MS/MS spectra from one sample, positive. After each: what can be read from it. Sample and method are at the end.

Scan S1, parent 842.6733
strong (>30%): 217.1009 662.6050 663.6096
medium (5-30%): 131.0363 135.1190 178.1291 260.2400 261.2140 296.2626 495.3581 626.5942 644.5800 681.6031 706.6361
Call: Tentatively the lipid HexCer 42:2;O4 (C48H91NO10, [M+H]+). Retention time: 9.5 min.
Peak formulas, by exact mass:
- 131.0363 C8H5NO+•
- 217.1009 C17H13+
- 495.3581 C28H49NO6+•
- 644.5800 C38H78NO6+
- 662.6050 C42H80NO4+
- 681.6031 C42H81O6+
- 706.6361 C44H84NO5+

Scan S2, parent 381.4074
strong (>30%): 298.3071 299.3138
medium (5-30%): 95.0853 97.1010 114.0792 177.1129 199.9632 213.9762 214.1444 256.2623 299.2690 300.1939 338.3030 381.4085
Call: Small ions: 97.1010 C7H13+, 95.0853 C7H11+. Retention time: 9.1 min.

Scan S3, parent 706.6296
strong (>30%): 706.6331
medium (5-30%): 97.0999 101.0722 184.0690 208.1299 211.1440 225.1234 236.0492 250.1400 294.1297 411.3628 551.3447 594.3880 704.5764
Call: Best ion formula, uncertain: C42H85NNaO5+. Another ion of the same compound would help confirm this. Retention time: 9.5 min.

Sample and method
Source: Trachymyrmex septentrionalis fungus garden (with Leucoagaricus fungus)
MS platform: maXis
Health: healthy
Method: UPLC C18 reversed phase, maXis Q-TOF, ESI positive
Extract: dichloromethane-methanol 2:1
Latitude and longitude as deposited: 34.58 N, 78.45 W
Setting: North Carolina (colony collection site)
Material: fungus garden
Project: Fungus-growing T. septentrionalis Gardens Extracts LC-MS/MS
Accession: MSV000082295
